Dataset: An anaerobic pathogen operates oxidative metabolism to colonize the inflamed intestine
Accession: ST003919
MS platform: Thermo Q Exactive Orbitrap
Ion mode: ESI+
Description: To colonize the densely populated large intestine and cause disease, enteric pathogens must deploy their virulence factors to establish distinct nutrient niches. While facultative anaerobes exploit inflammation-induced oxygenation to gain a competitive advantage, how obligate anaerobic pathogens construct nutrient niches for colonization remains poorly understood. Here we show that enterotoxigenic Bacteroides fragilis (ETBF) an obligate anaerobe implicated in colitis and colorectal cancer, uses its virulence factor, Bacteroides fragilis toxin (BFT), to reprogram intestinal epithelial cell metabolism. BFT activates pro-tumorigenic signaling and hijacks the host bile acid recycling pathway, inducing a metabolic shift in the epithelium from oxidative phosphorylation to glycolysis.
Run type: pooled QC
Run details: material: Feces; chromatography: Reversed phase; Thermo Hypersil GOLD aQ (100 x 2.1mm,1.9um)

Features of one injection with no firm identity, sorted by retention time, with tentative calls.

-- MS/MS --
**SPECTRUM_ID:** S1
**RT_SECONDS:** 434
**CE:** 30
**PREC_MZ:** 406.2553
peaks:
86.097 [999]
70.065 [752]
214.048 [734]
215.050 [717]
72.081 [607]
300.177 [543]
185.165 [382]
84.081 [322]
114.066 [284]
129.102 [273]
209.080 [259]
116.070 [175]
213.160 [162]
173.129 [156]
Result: Small ions: 129.102 C6H13N2O+, 116.070 C5H10NO2+, 114.066 C4H8N3O+, 86.097 C5H12N+, 84.081 C5H10N+, 72.081 C4H10N+, 70.065 C4H8N+. Possible markers: 86.097 (leucine or isoleucine immonium), 84.081 (lysine or pipecolate immonium), 70.065 (proline immonium). No formula scored well. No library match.

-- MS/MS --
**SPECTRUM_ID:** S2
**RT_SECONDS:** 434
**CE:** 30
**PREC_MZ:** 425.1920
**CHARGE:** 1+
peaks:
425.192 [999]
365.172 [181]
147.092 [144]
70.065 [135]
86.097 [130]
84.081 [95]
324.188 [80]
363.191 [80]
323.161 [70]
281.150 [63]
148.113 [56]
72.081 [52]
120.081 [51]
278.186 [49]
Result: Tentative composition C20H29N2O8+.
Peaks:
  425.192: C20H29N2O8+ precursor
  365.172: C18H25N2O6+ (loss of C2H4O2)
  363.191: C19H27N2O5+ (loss of CH2O3)
  323.161: C16H23N2O5+
  281.150: C14H21N2O4+
  148.113: C10H14N+
  147.092: C9H11N2+
  120.081: C8H10N+
  86.097: C5H12N+
  84.081: C5H10N+
  72.081: C4H10N+
  70.065: C4H8N+

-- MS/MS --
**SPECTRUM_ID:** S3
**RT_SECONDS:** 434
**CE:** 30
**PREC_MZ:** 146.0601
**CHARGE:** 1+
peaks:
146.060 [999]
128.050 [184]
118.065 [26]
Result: The ion is C9H8NO+.
Peaks:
  146.060: C9H8NO+ precursor
  128.050: C9H6N+ (loss of H2O)
  118.065: C8H8N+ (loss of CO)

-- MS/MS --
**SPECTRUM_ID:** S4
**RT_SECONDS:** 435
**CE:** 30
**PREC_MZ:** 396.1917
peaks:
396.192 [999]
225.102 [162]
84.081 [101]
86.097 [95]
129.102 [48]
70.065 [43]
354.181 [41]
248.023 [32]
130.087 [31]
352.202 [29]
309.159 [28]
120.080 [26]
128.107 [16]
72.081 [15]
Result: Precursor loses C2H2O to 354.181, CO2 to 352.202. Ranked ion formulas (unconfirmed): C22H26N3O4+ (score 0.86, explains 84%). If right, neutral C22H25N3O4, [M+H]+. Under C22H26N3O4+: main product ions: 354.181 C20H24N3O3+, 352.202 C21H26N3O2+, 309.159 C19H21N2O2+, 225.102 C14H13N2O+, 130.087 C6H12NO2+, 129.102 C6H13N2O+, 128.107 C7H14NO+, 120.080 C8H10N+, 86.097 C5H12N+, 84.081 C5H10N+, 72.081 C4H10N+, 70.065 C4H8N+. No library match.

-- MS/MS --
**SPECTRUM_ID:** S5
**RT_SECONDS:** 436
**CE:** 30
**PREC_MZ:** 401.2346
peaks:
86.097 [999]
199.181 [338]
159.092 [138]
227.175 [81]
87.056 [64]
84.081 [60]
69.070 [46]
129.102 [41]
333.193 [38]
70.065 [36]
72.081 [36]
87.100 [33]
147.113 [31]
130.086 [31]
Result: Small ions: 159.092 C10H11N2+, 87.056 C3H7N2O+, 86.097 C5H12N+, 84.081 C5H10N+. Possible markers: 86.097 (leucine or isoleucine immonium). Ranked ion formulas (unconfirmed): C22H30FN4O2+ (score 0.18, explains 86%). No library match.

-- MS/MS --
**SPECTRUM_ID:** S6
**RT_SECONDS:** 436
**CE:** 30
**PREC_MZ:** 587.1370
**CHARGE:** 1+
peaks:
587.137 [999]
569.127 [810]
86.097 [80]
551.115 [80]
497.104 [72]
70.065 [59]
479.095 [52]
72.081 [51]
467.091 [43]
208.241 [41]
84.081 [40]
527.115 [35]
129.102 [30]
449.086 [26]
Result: Likely Schaftoside, O=c1cc(-c2ccc(O)cc2)oc2c(C3OCC(O)C(O)C3O)c(O)c(C3OC(CO)C(O)C(O)C3O)c(O)c12 or a close isomer (C26H28O14, [M+Na]+). Class: Flavonoids.
Ranked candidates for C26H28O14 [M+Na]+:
  7% Isoschaftoside, O=c1cc(-c2ccc(O)cc2)oc2c(C3OC(CO)C(O)C(O)C3O)c(O)c(C3OCC(O)C(O)C3O)c(O)c12
  6% Schaftoside, O=c1cc(-c2ccc(O)cc2)oc2c(C3OCC(O)C(O)C3O)c(O)c(C3OC(CO)C(O)C(O)C3O)c(O)c12
  4% Apigenin 6-C-glucoside 8-C-arabinoside, O=c1cc(-c2ccc(O)cc2)oc2c(C3OC(CO)C(O)C3O)c(O)c(C3OC(CO)C(O)C(O)C3O)c(O)c12
  83% not listed
Peaks:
  587.137: C26H28NaO14+ precursor
  569.127: C26H26NaO13+ (loss of H2O)
  527.115: C24H24NaO12+ (loss of C2H4O2)
  479.095: C23H20NaO10+

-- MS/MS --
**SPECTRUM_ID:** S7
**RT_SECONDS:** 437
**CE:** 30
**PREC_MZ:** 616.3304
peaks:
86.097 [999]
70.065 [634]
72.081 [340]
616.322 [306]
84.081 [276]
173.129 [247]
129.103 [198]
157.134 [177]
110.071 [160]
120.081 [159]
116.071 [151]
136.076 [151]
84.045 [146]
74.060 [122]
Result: Small ions: 173.129 C8H17N2O2+, 157.134 C8H17N2O+, 136.076 C8H10NO+, 129.103 C6H13N2O+, 120.081 C8H10N+, 116.071 C5H10NO2+, 86.097 C5H12N+, 84.081 C5H10N+, 74.060 C3H8NO+, 72.081 C4H10N+, 70.065 C4H8N+. Possible markers: 136.076 (tyrosine immonium), 120.081 (phenylalanine immonium), 86.097 (leucine or isoleucine immonium). No formula scored well. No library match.

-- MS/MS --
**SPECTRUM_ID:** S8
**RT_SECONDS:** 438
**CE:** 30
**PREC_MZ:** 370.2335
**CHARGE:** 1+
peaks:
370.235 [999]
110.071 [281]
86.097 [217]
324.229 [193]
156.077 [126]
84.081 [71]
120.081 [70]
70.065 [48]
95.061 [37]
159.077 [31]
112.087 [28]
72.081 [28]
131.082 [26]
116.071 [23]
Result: Tentative composition C18H32N3O5+. This scan alone may not settle the call.
Peaks:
  370.235: C18H32N3O5+ precursor
  324.229: C17H30N3O3+ (loss of CH2O2)
  159.077: C6H11N2O3+
  156.077: C6H10N3O2+
  131.082: C5H11N2O2+
  120.081: C8H10N+
  116.071: C5H10NO2+
  112.087: C5H10N3+
  110.071: C5H8N3+
  95.061: C5H7N2+
  86.097: C5H12N+
  84.081: C5H10N+
  72.081: C4H10N+
  70.065: C4H8N+

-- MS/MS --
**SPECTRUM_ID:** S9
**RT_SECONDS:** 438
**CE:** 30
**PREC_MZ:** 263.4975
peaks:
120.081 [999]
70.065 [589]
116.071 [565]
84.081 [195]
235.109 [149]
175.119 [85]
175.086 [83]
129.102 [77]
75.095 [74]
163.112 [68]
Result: No formula scored well. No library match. The spectrum may be mixed.

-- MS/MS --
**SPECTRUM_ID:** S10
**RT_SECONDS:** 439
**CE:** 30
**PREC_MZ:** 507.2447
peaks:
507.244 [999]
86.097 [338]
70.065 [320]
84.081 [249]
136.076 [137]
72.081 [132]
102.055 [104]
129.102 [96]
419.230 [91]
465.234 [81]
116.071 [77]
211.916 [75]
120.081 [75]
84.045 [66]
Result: Likely formula C24H34N4O8 ([M+H]+, ion C24H35N4O8+). The call may need more than this one scan.
Ranked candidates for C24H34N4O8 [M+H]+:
  15% CC(C)C(NC(=O)C1CCCN1C(=O)C(N)Cc1ccc(O)cc1)C(=O)NC(CCC(=O)O)C(=O)O (in silico)
  85% not listed
Peaks:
  507.244: C24H35N4O8+ precursor
  465.234: C22H33N4O7+ (loss of C2H2O)
  419.230: C21H31N4O5+ (loss of C3H4O3)
  136.076: C8H10NO+
  129.102: C6H13N2O+
  120.081: C8H10N+
  116.071: C5H10NO2+
  102.055: C4H8NO2+
  86.097: C5H12N+
  84.081: C5H10N+
  84.045: C4H6NO+
  72.081: C4H10N+
  70.065: C4H8N+

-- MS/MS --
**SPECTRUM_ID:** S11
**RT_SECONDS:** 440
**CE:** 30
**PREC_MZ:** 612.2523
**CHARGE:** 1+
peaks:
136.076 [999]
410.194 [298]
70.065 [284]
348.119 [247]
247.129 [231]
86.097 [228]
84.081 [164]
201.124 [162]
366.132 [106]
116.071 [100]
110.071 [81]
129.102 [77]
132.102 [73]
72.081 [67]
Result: Small ions: 136.076 C8H10NO+, 132.102 C6H14NO2+, 129.102 C6H13N2O+, 116.071 C5H10NO2+, 110.071 C5H8N3+, 86.097 C5H12N+, 84.081 C5H10N+, 72.081 C4H10N+, 70.065 C4H8N+. Possible markers: 136.076 (tyrosine immonium), 86.097 (leucine or isoleucine immonium), 84.081 (lysine or pipecolate immonium). No formula scored well. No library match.

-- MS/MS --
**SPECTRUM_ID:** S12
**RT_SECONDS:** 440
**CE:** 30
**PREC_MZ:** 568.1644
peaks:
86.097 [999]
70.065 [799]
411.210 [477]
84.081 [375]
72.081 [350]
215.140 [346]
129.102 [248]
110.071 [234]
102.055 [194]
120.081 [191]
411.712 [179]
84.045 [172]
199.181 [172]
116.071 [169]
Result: Small ions: 129.102 C6H13N2O+, 120.081 C8H10N+, 116.071 C5H10NO2+, 110.071 C5H8N3+, 102.055 C4H8NO2+, 86.097 C5H12N+, 84.081 C5H10N+, 84.045 C4H6NO+, 72.081 C4H10N+, 70.065 C4H8N+. Possible markers: 120.081 (phenylalanine immonium), 110.071 (histidine immonium), 86.097 (leucine or isoleucine immonium). No formula scored well. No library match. The spectrum may be mixed.

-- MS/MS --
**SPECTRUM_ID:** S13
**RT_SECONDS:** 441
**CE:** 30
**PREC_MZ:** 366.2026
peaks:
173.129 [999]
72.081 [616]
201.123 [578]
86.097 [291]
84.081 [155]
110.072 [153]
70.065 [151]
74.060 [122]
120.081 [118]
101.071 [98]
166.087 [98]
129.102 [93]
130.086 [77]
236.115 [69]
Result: Tentatively Thr-Val-Phe, CC(C)C(NC(=O)C(N)C(C)O)C(=O)NC(Cc1ccccc1)C(=O)O or a related isomer (C18H27N3O5, [M+H]+). Class: Polypeptides.
Ranked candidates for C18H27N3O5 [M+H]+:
  26% Val-Thr-Phe, CC(C)C(N)C(=O)NC(C(=O)NC(Cc1ccccc1)C(=O)O)C(C)O
  8% Thr-Val-Phe, CC(C)C(NC(=O)C(N)C(C)O)C(=O)NC(Cc1ccccc1)C(=O)O
  66% not listed
Peaks:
  201.123: C9H17N2O3+
  173.129: C8H17N2O2+
  166.087: C9H12NO2+
  130.086: C6H12NO2+
  129.102: C6H13N2O+
  120.081: C8H10N+
  110.072: C5H8N3+
  101.071: C4H9N2O+
  86.097: C5H12N+
  84.081: C5H10N+
  74.060: C3H8NO+
  72.081: C4H10N+
  70.065: C4H8N+

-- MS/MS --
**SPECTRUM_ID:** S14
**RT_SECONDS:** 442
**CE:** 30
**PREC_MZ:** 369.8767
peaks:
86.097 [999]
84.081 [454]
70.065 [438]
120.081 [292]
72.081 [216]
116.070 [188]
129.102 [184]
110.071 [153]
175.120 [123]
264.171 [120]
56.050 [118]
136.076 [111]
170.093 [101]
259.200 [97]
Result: Small ions: 136.076 C8H10NO+, 129.102 C6H13N2O+, 120.081 C8H10N+, 116.070 C5H10NO2+, 110.071 C5H8N3+, 86.097 C5H12N+, 84.081 C5H10N+, 72.081 C4H10N+, 70.065 C4H8N+, 56.050 C3H6N+. Possible markers: 120.081 (phenylalanine immonium), 110.071 (histidine immonium), 86.097 (leucine or isoleucine immonium). No formula scored well. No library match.

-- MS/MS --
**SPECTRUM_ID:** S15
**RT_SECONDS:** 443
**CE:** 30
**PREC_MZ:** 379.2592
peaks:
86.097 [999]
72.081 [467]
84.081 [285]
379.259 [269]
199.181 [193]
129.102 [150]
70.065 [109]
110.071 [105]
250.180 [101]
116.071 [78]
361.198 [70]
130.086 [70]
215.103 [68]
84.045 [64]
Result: Tentative composition C21H35N2O4+. The spectrum may be mixed.
Peaks:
  379.259: C21H35N2O4+ precursor
  250.180: C15H24NO2+
  215.103: C9H15N2O4+
  199.181: C11H23N2O+
  130.086: C6H12NO2+
  129.102: C6H13N2O+
  116.071: C5H10NO2+
  86.097: C5H12N+
  84.081: C5H10N+
  84.045: C4H6NO+
  72.081: C4H10N+
  70.065: C4H8N+

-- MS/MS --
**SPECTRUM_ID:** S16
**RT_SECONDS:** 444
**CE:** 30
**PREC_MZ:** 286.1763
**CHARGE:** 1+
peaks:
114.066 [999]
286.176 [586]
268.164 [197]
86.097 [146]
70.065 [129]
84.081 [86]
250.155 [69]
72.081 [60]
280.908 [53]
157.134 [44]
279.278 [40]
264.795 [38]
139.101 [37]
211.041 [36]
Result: Tentative composition C13H24N3O4+. The call may need more than this one scan.
Ranked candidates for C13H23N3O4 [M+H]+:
  28% Gly-Ile-Pro, CCC(C)C(NC(=O)CN)C(=O)N1CCCC1C(=O)O
  72% not listed
Peaks:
  286.176: C13H24N3O4+ precursor
  250.155: C13H20N3O2+ (loss of 2 H2O)
  157.134: C8H17N2O+
  114.066: C4H8N3O+
  86.097: C5H12N+
  84.081: C5H10N+
  72.081: C4H10N+
  70.065: C4H8N+

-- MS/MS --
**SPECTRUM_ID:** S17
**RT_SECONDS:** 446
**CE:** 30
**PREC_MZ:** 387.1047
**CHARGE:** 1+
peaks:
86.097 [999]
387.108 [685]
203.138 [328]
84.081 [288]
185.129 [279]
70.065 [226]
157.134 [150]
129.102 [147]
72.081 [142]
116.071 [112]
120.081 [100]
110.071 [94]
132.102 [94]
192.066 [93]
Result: Small ions: 157.134 C8H17N2O+, 132.102 C6H14NO2+, 129.102 C6H13N2O+, 120.081 C8H10N+, 116.071 C5H10NO2+, 110.071 C5H8N3+, 86.097 C5H12N+, 84.081 C5H10N+, 72.081 C4H10N+, 70.065 C4H8N+. Possible markers: 86.097 (leucine or isoleucine immonium), 84.081 (lysine or pipecolate immonium), 70.065 (proline immonium). Ranked ion formulas (unconfirmed): C16H23N2O5S2+ (score 0.14, explains 79%). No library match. The spectrum may be mixed.

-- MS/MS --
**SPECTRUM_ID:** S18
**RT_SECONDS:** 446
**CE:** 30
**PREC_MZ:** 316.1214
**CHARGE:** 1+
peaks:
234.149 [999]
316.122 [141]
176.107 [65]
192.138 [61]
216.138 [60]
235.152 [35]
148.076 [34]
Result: Tentative composition C14H22NO5S+.
Peaks:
  316.122: C14H22NO5S+ precursor
  234.149: C14H20NO2+ (loss of H2O3S)
  216.138: C14H18NO+ (loss of H4O4S)
  192.138: C12H18NO+
  176.107: C11H14NO+

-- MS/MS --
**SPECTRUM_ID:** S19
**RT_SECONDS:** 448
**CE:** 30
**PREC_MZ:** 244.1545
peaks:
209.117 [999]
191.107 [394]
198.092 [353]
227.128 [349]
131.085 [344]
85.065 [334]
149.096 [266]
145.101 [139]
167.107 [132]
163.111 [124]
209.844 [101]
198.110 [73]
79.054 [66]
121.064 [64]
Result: Tentatively 12-hydroxyjasmonic acid, O=C(O)CC1CCC(=O)C1CC=CCCO or a related isomer (C12H18O4, [M+NH4]+). Class: Fatty Acyls.
Ranked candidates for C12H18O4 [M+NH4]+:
  24% 12-hydroxyjasmonic acid, O=C(O)CC1CCC(=O)C1CC=CCCO
  4% 4'-hydroxyjasmonic acid, CC(O)C=CCC1C(=O)CCC1CC(=O)O
  72% not listed
Peaks:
  227.128: C12H19O4+ (loss of NH3)
  209.117: C12H17O3+ (loss of H2O + NH3)
  191.107: C12H15O2+ (loss of 2 H2O + NH3)
  167.107: C10H15O2+ (loss of C2H7NO2)
  163.111: C11H15O+ (loss of CH7NO3)
  149.096: C10H13O+ (loss of C2H9NO3)
  145.101: C11H13+ (loss of CH9NO4)
  131.085: C10H11+
  121.064: C8H9O+
  85.065: C5H9O+
  79.054: C6H7+

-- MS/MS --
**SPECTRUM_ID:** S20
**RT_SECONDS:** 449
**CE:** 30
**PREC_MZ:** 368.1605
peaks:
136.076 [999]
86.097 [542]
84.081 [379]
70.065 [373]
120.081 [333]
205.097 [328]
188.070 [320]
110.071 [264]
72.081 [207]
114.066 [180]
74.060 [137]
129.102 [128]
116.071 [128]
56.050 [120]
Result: Tentatively YW dipeptide, NC(Cc1ccc(O)cc1)C(=O)NC(Cc1c[nH]c2ccccc12)C(=O)O or a related isomer (C20H21N3O4, [M+H]+). Class: Carboxylic acids and derivatives. The spectrum may be mixed.
Ranked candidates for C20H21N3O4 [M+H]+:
  53% YW dipeptide, NC(Cc1ccc(O)cc1)C(=O)NC(Cc1c[nH]c2ccccc12)C(=O)O
  3% NC(Cc1ccc(O)cc1)C(=O)OC(=O)C(N)Cc1c[nH]c2ccccc12
  44% not listed
Peaks:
  205.097: C11H13N2O2+
  188.070: C11H10NO2+
  136.076: C8H10NO+
  129.102: C6H13N2O+
  120.081: C8H10N+
  116.071: C5H10NO2+
  114.066: C4H8N3O+
  110.071: C5H8N3+
  86.097: C5H12N+
  84.081: C5H10N+
  74.060: C3H8NO+
  72.081: C4H10N+
  70.065: C4H8N+
  56.050: C3H6N+

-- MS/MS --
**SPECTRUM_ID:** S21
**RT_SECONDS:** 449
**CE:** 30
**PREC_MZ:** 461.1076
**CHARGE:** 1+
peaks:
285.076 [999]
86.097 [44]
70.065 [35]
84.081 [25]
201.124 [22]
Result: Likely Oroxyloside, COc1c(OC2OC(C(=O)O)C(O)C(O)C2O)cc2oc(-c3ccccc3)cc(=O)c2c1O or a close isomer (C22H20O11, [M+H]+).
Ranked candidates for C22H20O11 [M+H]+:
  19% Oroxyloside, COc1c(OC2OC(C(=O)O)C(O)C(O)C2O)cc2oc(-c3ccccc3)cc(=O)c2c1O
  6% Acacetin 7-O-glucuronide, COc1ccc(-c2cc(=O)c3c(O)cc(OC4OC(C(=O)O)C(O)C(O)C4O)cc3o2)cc1
  3% Wogonoside, COc1c(OC2OC(C(=O)O)C(O)C(O)C2O)cc(O)c2c(=O)cc(-c3ccccc3)oc12
  72% not listed
Peaks:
  285.076: C16H13O5+

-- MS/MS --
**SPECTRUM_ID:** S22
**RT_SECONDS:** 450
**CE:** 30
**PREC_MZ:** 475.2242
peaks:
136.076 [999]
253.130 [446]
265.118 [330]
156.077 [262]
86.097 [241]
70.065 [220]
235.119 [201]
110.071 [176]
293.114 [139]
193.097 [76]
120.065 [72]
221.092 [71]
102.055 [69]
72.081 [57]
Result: Small ions: 156.077 C6H10N3O2+, 136.076 C8H10NO+, 120.065 C4H10NO3+, 110.071 C5H8N3+, 102.055 C4H8NO2+, 86.097 C5H12N+, 72.081 C4H10N+, 70.065 C4H8N+. Possible markers: 136.076 (tyrosine immonium), 110.071 (histidine immonium), 86.097 (leucine or isoleucine immonium). No formula scored well. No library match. The spectrum may be mixed.

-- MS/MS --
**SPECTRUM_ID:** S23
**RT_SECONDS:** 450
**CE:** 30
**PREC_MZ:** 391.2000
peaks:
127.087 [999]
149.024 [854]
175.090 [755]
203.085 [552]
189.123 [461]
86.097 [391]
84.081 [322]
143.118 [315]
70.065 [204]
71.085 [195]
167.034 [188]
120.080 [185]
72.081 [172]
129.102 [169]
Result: Small ions: 143.118 C7H15N2O+, 129.102 C6H13N2O+, 127.087 C6H11N2O+, 120.080 C8H10N+, 86.097 C5H12N+, 84.081 C5H10N+, 72.081 C4H10N+, 71.085 C5H11+, 70.065 C4H8N+. Possible markers: 120.080 (phenylalanine immonium), 86.097 (leucine or isoleucine immonium), 84.081 (lysine or pipecolate immonium). No formula scored well. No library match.

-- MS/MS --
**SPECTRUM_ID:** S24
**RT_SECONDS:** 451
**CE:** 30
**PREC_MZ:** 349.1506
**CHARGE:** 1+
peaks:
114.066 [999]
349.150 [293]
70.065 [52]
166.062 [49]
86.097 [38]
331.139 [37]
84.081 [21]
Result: Ranked ion formulas (unconfirmed): C16H21N4O5+ (score 0.90, explains 89%). If right, neutral C16H20N4O5, [M+H]+. Under C16H21N4O5+: main product ions: 166.062 C7H8N3O2+, 114.066 C4H8N3O+, 70.065 C4H8N+. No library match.

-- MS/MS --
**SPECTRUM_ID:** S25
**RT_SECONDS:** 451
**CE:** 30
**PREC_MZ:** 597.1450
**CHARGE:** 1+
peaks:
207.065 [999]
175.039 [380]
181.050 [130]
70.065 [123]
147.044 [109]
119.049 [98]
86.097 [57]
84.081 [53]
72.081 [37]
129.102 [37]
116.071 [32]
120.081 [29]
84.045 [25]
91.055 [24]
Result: Small ions: 86.097 C5H12N+, 84.081 C5H10N+, 70.065 C4H8N+. No formula scored well. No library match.

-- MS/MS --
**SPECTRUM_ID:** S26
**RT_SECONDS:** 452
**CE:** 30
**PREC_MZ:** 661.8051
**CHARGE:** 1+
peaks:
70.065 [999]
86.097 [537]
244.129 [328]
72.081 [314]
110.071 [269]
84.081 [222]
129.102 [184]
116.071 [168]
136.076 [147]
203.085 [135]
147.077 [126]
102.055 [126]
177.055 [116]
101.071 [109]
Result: Small ions: 136.076 C8H10NO+, 129.102 C6H13N2O+, 116.071 C5H10NO2+, 110.071 C5H8N3+, 102.055 C4H8NO2+, 101.071 C4H9N2O+, 86.097 C5H12N+, 84.081 C5H10N+, 72.081 C4H10N+, 70.065 C4H8N+. Possible markers: 110.071 (histidine immonium), 86.097 (leucine or isoleucine immonium), 84.081 (lysine or pipecolate immonium). No formula scored well. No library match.

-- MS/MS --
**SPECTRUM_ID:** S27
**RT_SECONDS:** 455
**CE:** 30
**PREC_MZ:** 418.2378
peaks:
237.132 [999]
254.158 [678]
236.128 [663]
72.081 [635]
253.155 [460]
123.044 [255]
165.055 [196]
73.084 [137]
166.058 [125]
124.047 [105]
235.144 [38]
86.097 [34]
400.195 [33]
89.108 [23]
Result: Tentative composition C27H32NO3+. The spectrum may be mixed.

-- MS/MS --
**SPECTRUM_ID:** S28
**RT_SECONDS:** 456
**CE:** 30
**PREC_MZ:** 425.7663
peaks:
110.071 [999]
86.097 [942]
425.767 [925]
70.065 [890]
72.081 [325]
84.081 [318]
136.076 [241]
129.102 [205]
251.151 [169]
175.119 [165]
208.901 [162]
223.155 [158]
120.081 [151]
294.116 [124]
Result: Small ions: 136.076 C8H10NO+, 129.102 C6H13N2O+, 120.081 C8H10N+, 110.071 C5H8N3+, 86.097 C5H12N+, 84.081 C5H10N+, 72.081 C4H10N+, 70.065 C4H8N+. Possible markers: 136.076 (tyrosine immonium), 120.081 (phenylalanine immonium), 110.071 (histidine immonium). No formula scored well. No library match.

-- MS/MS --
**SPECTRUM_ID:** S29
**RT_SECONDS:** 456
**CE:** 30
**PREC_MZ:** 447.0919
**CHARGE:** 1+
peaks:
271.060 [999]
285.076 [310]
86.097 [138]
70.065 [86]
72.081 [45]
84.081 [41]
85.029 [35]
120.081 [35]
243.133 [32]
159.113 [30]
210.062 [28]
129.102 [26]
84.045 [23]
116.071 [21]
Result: Precursor loses C6H8O6 to 271.060. Small ions: 86.097 C5H12N+, 70.065 C4H8N+. No formula scored well. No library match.
